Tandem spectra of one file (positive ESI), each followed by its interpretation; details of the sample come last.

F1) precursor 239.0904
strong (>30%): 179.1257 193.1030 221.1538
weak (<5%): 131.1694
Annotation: Tentative composition C12H15O5+. A better scan would help confirm this. Some main peaks are unassigned, so the spectrum may be mixed. Eluted at 615 s.

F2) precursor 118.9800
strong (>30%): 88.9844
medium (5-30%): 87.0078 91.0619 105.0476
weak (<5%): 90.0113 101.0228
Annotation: Likely inorganic or metal-containing ion. A better scan would help confirm this. Eluted at 616 s.

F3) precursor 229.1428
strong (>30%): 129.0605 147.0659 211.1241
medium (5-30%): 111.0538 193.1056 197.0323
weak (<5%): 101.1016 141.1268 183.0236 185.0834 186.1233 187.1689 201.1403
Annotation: Composition C12H21O4+; not identified further. A better scan would help confirm this. Some main peaks are unassigned, so the spectrum may be mixed. Eluted at 616 s.

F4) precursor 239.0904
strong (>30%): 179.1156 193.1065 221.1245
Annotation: Composition C12H15O5+; not identified further. A better scan would help confirm this. Some main peaks are unassigned, so the spectrum may be mixed. Eluted at 616 s.

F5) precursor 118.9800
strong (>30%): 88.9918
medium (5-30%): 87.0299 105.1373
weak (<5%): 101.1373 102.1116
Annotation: Likely inorganic or metal-containing ion. A better scan would help confirm this. Eluted at 617 s.

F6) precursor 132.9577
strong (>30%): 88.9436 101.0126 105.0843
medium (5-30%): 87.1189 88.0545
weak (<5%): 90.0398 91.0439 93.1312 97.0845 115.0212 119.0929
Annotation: Likely inorganic or metal-containing ion. A better scan would help confirm this. Eluted at 617 s.

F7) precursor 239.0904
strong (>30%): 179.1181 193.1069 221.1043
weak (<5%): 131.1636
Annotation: Tentative composition C12H15O5+. A better scan would help confirm this. Some main peaks are unassigned, so the spectrum may be mixed. Eluted at 617 s.

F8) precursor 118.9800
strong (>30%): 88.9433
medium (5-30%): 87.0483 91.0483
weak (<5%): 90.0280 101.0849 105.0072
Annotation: Likely inorganic or metal-containing ion. A better scan would help confirm this. Eluted at 618 s.

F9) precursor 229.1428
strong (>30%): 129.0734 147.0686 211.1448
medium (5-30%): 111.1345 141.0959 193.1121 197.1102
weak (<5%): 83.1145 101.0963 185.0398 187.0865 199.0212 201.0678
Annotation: Tentative composition C12H21O4+. A better scan would help confirm this. Some main peaks are unassigned, so the spectrum may be mixed. Eluted at 618 s.

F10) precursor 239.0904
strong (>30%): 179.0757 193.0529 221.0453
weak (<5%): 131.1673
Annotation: Tentative composition C12H15O5+. A better scan would help confirm this. Some main peaks are unassigned, so the spectrum may be mixed. Eluted at 618 s.

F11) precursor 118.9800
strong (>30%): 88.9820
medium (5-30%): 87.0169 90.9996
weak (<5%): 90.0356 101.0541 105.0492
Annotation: Likely inorganic or metal-containing ion. A better scan would help confirm this. Eluted at 619 s.

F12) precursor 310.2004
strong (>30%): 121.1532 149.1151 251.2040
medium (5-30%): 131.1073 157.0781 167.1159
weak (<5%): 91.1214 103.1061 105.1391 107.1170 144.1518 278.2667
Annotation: Tentative composition C15H29NNaO4+. This ion alone may not settle the call. Some main peaks are unassigned, so the spectrum may be mixed. Eluted at 619 s.

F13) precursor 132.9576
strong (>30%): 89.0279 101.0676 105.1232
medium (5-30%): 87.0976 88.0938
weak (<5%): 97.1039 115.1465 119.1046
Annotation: Likely inorganic or metal-containing ion. A better scan would help confirm this. Eluted at 619 s.

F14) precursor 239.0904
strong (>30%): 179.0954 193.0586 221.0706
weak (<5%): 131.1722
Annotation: Tentative composition C12H15O5+. A better scan would help confirm this. Some main peaks are unassigned, so the spectrum may be mixed. Eluted at 619 s.

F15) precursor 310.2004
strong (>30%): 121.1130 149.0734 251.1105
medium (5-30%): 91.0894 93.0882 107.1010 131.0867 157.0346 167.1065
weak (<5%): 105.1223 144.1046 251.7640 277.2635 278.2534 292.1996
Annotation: Tentative composition C15H29NNaO4+. This ion alone may not settle the call. Eluted at 620 s.

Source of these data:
Organism or sample type: Homo sapiens
MS platform: LTQ Orbitrap Velos (Thermo Scientific)
Material: maternal plasma
Title: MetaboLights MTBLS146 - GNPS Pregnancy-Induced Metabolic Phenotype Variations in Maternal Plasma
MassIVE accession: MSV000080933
